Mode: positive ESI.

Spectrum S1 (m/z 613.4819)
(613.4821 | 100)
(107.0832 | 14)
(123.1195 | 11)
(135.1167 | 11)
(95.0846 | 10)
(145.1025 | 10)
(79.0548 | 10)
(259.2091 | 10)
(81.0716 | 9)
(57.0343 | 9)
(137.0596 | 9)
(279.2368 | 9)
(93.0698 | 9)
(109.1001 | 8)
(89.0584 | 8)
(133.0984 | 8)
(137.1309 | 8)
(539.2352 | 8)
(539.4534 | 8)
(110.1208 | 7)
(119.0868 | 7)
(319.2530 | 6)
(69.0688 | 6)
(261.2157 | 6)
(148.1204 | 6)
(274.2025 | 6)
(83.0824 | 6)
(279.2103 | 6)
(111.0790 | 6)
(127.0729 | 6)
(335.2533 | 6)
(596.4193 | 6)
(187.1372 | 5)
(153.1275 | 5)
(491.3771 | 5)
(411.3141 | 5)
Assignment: Composition C39H65O5+; not identified further. Retention 25.2 min.

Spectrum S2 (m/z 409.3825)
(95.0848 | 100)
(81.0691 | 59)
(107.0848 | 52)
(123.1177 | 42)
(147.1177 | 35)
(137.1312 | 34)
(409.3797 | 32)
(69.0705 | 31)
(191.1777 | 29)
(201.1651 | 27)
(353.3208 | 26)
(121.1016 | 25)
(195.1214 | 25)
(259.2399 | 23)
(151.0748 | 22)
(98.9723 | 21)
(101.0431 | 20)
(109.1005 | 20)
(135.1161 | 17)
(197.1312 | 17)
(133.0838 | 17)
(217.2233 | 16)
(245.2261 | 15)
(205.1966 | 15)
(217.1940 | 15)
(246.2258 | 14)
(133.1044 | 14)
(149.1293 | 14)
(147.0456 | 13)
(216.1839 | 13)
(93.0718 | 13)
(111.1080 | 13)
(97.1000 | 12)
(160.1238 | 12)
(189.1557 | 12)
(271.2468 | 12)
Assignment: Composition C30H49+; not identified further. Retention 25.2 min.

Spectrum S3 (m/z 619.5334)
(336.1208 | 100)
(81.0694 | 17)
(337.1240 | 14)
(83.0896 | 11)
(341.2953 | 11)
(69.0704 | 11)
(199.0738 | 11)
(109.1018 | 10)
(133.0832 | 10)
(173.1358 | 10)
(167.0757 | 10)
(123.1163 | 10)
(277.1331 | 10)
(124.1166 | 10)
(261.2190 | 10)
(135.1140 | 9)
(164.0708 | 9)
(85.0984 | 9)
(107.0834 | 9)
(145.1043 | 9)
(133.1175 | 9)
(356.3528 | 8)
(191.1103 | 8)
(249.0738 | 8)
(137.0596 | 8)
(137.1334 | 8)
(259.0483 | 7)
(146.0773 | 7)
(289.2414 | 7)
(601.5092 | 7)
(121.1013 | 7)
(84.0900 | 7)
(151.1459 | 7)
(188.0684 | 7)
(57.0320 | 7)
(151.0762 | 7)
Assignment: Fragments with one fitting formula: 123.1163 C9H15+, 121.1013 C9H13+, 109.1018 C8H13+, 81.0694 C6H9+, 69.0704 C5H9+. No formula scored well. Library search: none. Retention 25.2 min.

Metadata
Organism: Nepenthes x ventrata
MS platform: Bruker Daltonics maXis series
Extract: polar (methanol buffer)
Method: concentrated injection, positive mode
Treatment: untreated (no prey)
Time: 72 h
Material: pitcher tissue
Title: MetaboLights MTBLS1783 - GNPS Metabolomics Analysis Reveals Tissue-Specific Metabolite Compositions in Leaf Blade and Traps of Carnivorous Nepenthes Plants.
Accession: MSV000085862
